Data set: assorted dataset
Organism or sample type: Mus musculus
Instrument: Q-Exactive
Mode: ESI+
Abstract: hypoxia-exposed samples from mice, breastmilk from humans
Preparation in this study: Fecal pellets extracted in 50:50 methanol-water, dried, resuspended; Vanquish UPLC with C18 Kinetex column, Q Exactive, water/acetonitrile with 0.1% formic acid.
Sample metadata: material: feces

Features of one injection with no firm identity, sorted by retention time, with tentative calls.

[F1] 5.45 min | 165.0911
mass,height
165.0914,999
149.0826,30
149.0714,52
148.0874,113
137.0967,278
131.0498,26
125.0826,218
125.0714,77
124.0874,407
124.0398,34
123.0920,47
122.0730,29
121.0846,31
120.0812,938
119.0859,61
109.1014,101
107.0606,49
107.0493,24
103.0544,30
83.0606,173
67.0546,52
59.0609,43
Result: Neutral losses: CO to 137.0967. By mass alone: 148.0874 C8H10N3+, 137.0967 C9H13O+, 125.0714 C6H9N2O+, 124.0874 C6H10N3+, 123.0920 C7H11N2+, 120.0812 C8H10N+, 119.0859 C9H11+, 109.1014 C8H13+, 107.0606 C6H7N2+, 67.0546 C5H7+. Commonly read as 120.0812 (phenylalanine immonium), though other structures fit.

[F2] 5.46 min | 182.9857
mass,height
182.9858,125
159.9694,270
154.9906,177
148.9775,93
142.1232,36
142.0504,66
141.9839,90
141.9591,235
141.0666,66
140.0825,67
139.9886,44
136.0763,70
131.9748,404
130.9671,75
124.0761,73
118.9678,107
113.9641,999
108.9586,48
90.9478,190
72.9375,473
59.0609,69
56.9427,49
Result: Reads as inorganic or metal-containing ion.

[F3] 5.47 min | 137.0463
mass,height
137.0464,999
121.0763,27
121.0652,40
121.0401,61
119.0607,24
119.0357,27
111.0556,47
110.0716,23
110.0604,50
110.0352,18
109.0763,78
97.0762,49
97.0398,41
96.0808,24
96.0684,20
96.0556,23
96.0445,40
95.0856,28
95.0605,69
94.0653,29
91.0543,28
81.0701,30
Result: Best ion formula, uncertain: C5H5N4O+.

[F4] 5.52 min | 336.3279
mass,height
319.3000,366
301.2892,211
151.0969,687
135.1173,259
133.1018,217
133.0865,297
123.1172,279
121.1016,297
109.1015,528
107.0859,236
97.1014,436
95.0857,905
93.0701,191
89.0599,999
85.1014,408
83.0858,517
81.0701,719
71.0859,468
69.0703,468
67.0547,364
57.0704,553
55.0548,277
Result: Best ion formula, uncertain: C22H42NO+. A better scan would help confirm this.
Peaks: 55.0548 = C4H7+; 57.0704 = C4H9+; 67.0547 = C5H7+; 69.0703 = C5H9+; 71.0859 = C5H11+; 81.0701 = C6H9+; 83.0858 = C6H11+; 85.1014 = C6H13+; 93.0701 = C7H9+; 95.0857 = C7H11+; 97.1014 = C7H13+; 107.0859 = C8H11+; 109.1015 = C8H13+; 121.1016 = C9H13+; 123.1172 = C9H15+; 133.1018 = C10H13+; 135.1173 = C10H15+; 301.2892 = C22H37+ loss of H2O + NH3; 319.3000 = C22H39O+ loss of NH3

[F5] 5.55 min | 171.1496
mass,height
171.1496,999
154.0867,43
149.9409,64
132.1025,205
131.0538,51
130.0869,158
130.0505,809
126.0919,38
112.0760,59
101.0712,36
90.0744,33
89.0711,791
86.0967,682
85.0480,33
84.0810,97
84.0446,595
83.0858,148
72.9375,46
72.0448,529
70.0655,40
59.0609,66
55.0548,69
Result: Likely formula C9H18N2O ([M+H]+, ion C9H19N2O+).
Peaks: 55.0548 = C4H7+ loss of C5H12N2O; 59.0609 = C2H7N2+ loss of C7H12O; 70.0655 = C4H8N+ loss of C5H11NO; 72.0448 = C3H6NO+ loss of C6H13N; 83.0858 = C6H11+ loss of C3H8N2O; 84.0446 = C4H6NO+ loss of C5H13N; 84.0810 = C5H10N+ loss of C4H9NO; 86.0967 = C5H12N+ loss of C4H7NO; 89.0711 = C3H9N2O+ loss of C6H10; 101.0712 = C4H9N2O+ loss of C5H10; 112.0760 = C6H10NO+ loss of C3H9N; 126.0919 = C7H12NO+ loss of C2H7N; 171.1496 = precursor
Structure candidates for C9H18N2O [M+H]+, most likely first: 3-Cyclohexyl-1,1-dimethylurea, CN(C)C(=O)NC1CCCCC1, p=0.43; other, p=0.57

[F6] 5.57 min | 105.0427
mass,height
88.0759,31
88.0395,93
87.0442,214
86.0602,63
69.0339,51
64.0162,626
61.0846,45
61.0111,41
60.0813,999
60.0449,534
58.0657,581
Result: Best ion formula, uncertain: C4H6N2Na+. Another ion of the same compound would help confirm this.

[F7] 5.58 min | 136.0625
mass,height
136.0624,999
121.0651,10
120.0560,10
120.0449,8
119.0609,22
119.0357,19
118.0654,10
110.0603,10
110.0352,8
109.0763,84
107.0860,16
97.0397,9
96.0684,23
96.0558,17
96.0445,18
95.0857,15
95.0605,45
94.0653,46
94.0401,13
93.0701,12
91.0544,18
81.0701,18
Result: The ion is C5H6N5+.

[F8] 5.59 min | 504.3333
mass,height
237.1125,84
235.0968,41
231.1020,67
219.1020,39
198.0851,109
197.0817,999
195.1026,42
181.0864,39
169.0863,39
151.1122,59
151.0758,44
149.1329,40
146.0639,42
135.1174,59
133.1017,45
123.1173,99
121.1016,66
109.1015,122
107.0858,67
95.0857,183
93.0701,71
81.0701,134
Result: Likely formula C29H42O6 ([M+NH4]+, ion C29H46NO6+).
Peaks: 81.0701 = C6H9+; 93.0701 = C7H9+; 95.0857 = C7H11+; 107.0858 = C8H11+; 109.1015 = C8H13+; 121.1016 = C9H13+; 123.1173 = C9H15+; 133.1017 = C10H13+; 135.1174 = C10H15+; 151.0758 = C9H11O2+; 151.1122 = C10H15O+; 195.1026 = C11H15O3+; 197.0817 = C10H13O4+; 231.1020 = C14H15O3+; 235.0968 = C13H15O4+; 237.1125 = C13H17O4+

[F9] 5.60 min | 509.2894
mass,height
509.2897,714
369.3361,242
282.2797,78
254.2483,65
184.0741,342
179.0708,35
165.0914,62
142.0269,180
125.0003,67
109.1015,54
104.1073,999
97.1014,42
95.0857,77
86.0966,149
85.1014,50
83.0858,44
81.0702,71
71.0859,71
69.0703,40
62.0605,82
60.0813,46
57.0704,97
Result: By mass alone: 109.1015 C8H13+, 104.1073 C5H14NO+, 95.0857 C7H11+, 86.0966 C5H12N+, 85.1014 C6H13+, 81.0702 C6H9+, 71.0859 C5H11+, 62.0605 C2H8NO+, 57.0704 C4H9+. Commonly read as 104.1073 (choline), though other structures fit.

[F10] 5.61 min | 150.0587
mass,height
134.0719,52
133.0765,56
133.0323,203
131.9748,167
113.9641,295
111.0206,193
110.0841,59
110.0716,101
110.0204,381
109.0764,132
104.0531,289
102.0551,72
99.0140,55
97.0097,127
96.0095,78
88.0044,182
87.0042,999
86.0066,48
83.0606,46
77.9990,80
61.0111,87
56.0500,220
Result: The ion is C5H12NO2S+. Some main peaks are unassigned, so the spectrum may be mixed.

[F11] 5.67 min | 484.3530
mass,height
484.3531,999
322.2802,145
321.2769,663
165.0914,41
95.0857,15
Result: Ranked ion formulas (unconfirmed): C25H52NNaO4P+, score 0.09.

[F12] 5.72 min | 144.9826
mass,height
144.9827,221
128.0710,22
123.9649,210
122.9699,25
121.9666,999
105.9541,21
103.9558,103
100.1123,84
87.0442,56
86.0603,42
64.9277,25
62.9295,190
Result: Reads as inorganic or metal-containing ion.

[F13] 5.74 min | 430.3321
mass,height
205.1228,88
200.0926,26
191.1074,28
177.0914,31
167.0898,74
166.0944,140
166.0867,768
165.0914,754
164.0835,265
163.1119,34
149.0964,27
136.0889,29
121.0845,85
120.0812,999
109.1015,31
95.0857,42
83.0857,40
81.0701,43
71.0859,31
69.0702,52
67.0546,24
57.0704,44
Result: Tentatively the lipid FA 18:1 amide of phenylalanine (C27H43NO3, [M+H]+).
Peaks: 57.0704 = C4H9+; 69.0702 = C5H9+; 81.0701 = C6H9+; 83.0857 = C6H11+; 95.0857 = C7H11+; 120.0812 = C8H10N+; 164.0835 = C10H12O2+•; 165.0914 = C10H13O2+; 166.0867 = C9H12NO2+; 205.1228 = C13H17O2+

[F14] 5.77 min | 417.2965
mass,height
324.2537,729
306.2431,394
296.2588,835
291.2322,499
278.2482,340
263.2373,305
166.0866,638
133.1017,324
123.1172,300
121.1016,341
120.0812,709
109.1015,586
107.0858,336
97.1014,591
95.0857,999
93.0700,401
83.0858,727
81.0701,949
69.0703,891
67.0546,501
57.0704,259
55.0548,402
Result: Best ion formula, uncertain: C21H41N2O6+. The call may need more than this one scan.
Peaks: 55.0548 = C4H7+; 57.0704 = C4H9+; 67.0546 = C5H7+; 69.0703 = C5H9+; 81.0701 = C6H9+; 83.0858 = C6H11+; 93.0700 = C7H9+; 95.0857 = C7H11+; 97.1014 = C7H13+; 107.0858 = C8H11+; 109.1015 = C8H13+; 120.0812 = C8H10N+; 121.1016 = C9H13+; 123.1172 = C9H15+; 133.1017 = C10H13+; 166.0866 = C9H12NO2+; 263.2373 = C18H31O+ loss of C3H10N2O5; 278.2482 = C18H32NO+ loss of C3H9NO5; 291.2322 = C19H31O2+ loss of C2H10N2O4; 296.2588 = C18H34NO2+ loss of C3H7NO4; 306.2431 = C19H32NO2+ loss of C2H9NO4; 324.2537 = C19H34NO3+ loss of C2H7NO3
Structure candidates for C21H40N2O6 [M+H]+, most likely first: CCCCCCCCCCCCCC(O)CC(=O)NCC(=O)NC(CO)C(=O)O (in silico), p=0.11; other, p=0.89

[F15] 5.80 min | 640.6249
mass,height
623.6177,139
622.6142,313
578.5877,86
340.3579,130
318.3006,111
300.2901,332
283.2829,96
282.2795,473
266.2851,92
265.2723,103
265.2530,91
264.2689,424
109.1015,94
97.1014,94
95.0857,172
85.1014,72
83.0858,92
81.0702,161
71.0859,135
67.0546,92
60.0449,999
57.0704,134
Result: Tentatively the lipid Cer 40:0;O3 (C40H81NO4, [M+H]+).
Peaks: 57.0704 = C4H9+; 60.0449 = C2H6NO+; 67.0546 = C5H7+; 71.0859 = C5H11+; 81.0702 = C6H9+; 83.0858 = C6H11+; 85.1014 = C6H13+; 95.0857 = C7H11+; 97.1014 = C7H13+; 109.1015 = C8H13+; 264.2689 = C18H34N+; 265.2530 = C18H33O+; 266.2851 = C18H36N+; 282.2795 = C18H36NO+; 300.2901 = C18H38NO2+; 318.3006 = C18H40NO3+; 340.3579 = C22H46NO+; 578.5877 = C38H76NO2+ loss of C2H6O2; 622.6142 = C40H80NO3+ loss of H2O

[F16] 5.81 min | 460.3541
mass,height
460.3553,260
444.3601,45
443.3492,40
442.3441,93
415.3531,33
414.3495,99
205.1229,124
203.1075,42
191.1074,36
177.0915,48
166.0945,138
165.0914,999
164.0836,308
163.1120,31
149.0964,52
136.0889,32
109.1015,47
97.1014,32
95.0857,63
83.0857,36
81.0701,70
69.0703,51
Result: Ranked ion formulas (unconfirmed): C27H46N3O3+, score 0.89; C25H51NO4P+, score 0.10. If right, neutral C27H45N3O3, [M+H]+. Under C27H46N3O3+: assigned ions: 442.3441 C27H44N3O2+, 414.3495 C26H44N3O+, 205.1229 C13H17O2+, 203.1075 C13H15O2+, 177.0915 C11H13O2+, 165.0914 C10H13O2+, 149.0964 C10H13O+, 109.1015 C8H13+, 95.0857 C7H11+, 81.0701 C6H9+, 69.0703 C5H9+.

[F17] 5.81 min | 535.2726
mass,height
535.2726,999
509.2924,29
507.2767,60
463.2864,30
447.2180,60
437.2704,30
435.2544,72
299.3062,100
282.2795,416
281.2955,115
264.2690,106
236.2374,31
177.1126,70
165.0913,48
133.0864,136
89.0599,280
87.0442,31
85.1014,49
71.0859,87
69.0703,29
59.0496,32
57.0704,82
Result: By mass alone: 133.0864 C6H13O3+, 89.0599 C4H9O2+, 87.0442 C4H7O2+, 85.1014 C6H13+, 71.0859 C5H11+, 69.0703 C5H9+, 59.0496 C3H7O+, 57.0704 C4H9+. Commonly read as 133.0864 (polyethylene glycol unit), 89.0599 (polyethylene glycol unit), though other structures fit.

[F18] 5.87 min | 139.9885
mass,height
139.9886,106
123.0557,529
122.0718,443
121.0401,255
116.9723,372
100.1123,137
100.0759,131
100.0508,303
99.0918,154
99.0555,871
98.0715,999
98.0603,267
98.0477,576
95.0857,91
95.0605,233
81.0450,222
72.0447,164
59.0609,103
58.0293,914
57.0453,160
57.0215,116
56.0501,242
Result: Not annotated.

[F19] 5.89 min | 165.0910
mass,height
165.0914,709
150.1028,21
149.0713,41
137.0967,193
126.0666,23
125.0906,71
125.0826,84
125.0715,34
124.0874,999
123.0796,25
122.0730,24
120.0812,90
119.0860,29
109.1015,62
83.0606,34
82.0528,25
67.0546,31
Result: Likely formula C10H12O2 ([M+H]+, ion C10H13O2+).

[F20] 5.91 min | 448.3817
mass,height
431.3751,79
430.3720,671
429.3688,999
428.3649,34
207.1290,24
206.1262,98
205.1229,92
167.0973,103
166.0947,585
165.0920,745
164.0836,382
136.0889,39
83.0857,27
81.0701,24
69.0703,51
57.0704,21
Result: Neutral losses: H2O to 430.3720. By mass alone: 165.0920 C10H13O2+, 69.0703 C5H9+.

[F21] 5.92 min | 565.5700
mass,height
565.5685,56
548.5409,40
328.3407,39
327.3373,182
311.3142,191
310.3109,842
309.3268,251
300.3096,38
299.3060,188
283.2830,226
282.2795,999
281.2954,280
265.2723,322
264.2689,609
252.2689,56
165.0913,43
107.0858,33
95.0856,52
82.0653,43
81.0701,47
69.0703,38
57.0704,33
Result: [M+H]+ of C36H72N2O2; probably N-[2-(hexadecanoylamino)ethyl]octadecanamide, CCCCCCCCCCCCCCCCCC(=O)NCCNC(=O)CCCCCCCCCCCCCCC or a near isomer.
Peaks: 81.0701 = C6H9+; 82.0653 = C5H8N+; 95.0856 = C7H11+; 165.0913 = C10H13O2+; 252.2689 = C17H34N+; 264.2689 = C18H34N+; 281.2954 = C18H37N2+; 282.2795 = C18H36NO+; 299.3060 = C18H39N2O+; 309.3268 = C20H41N2+; 310.3109 = C20H40NO+; 327.3373 = C20H43N2O+; 548.5409 = C36H70NO2+ loss of NH3; 565.5685 = precursor
Structure candidates for C36H72N2O2 [M+H]+, most likely first: N-[2-(hexadecanoylamino)ethyl]octadecanamide, CCCCCCCCCCCCCCCCCC(=O)NCCNC(=O)CCCCCCCCCCCCCCC, p=0.70; other, p=0.30

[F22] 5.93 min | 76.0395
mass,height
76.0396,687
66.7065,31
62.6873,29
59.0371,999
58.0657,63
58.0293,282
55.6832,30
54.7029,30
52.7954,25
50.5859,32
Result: Likely formula C2H5NO2 ([M+H]+, ion C2H6NO2+). A better scan would help confirm this.
Peaks: 58.0293 = C2H4NO+ loss of H2O; 76.0396 = precursor
Structure candidates for C2H5NO2 [M+H]+, most likely first: aci-nitroethane, CC=[N+]([O-])O, p=0.19; Acetohydroxamic acid, CC(=O)NO, p=0.10; N-hydroxy-N-methylformamide, CN(O)C=O, p=0.04; N-methoxymethanimine oxide, C=[N+]([O-])OC, p=0.03; other, p=0.64
